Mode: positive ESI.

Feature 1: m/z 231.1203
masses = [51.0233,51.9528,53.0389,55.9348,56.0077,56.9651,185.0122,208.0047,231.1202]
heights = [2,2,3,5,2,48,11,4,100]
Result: Small ions: 53.0389 C4H5+, 51.0233 C4H3+. Eluted at 4.3 min.

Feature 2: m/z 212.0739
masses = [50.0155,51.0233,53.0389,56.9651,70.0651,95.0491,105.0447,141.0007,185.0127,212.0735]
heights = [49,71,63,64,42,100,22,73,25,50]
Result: Best ion formula, uncertain: C10H14NO2S+. Eluted at 4.3 min.
Structure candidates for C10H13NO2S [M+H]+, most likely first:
44% 1-(benzenesulfonyl)pyrrolidine, O=S(=O)(c1ccccc1)N1CCCC1
56% something else

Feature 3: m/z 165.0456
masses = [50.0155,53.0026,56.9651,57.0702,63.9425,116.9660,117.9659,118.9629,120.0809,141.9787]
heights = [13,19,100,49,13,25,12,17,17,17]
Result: Unknown. Eluted at 4.3 min.

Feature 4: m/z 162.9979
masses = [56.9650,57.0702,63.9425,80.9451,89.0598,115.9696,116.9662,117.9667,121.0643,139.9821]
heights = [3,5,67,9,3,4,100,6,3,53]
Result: Likely inorganic or metal-containing ion. Eluted at 4.3 min.

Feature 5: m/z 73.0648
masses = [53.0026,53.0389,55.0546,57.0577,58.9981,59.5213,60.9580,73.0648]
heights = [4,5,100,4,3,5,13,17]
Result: Ion C4H9O+, likely [M+H]+ of C4H8O; structure open. Eluted at 4.3 min.
Structure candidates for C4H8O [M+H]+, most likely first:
34% Tetrahydrofuran, C1CCOC1
8% Butanone, CCC(C)=O
6% 2-methylpropanal, CC(C)C=O
3% Cyclobutanol, OC1CCC1
49% something else

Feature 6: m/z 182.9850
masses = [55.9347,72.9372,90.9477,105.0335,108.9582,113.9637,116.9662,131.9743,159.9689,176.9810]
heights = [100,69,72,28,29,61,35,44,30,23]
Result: Likely inorganic or metal-containing ion. Eluted at 4.3 min.

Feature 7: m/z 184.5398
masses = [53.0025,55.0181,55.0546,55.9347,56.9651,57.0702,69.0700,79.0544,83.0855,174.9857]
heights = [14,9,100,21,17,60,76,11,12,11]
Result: No annotation. Eluted at 4.3 min.

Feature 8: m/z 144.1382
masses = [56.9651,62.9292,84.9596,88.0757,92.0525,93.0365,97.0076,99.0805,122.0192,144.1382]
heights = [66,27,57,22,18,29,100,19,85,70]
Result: Ion formula C8H18NO+; adduct and structure open. A better scan would help confirm this. Much of the strong signal is not assigned to this ion. Eluted at 4.3 min.

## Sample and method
Source: Homo sapiens
Mass spectrometer: Q Exactive
Study design: Plasma from first-episode psychosis patients was profiled by untargeted LC-MS and a targeted kit to characterize antipsychotic medication effects and metabolic signatures. Each sample was injected in triplicate, with replicates run in separate batches.
Material: plasma
Clinical group: first episode psychosis
Dataset: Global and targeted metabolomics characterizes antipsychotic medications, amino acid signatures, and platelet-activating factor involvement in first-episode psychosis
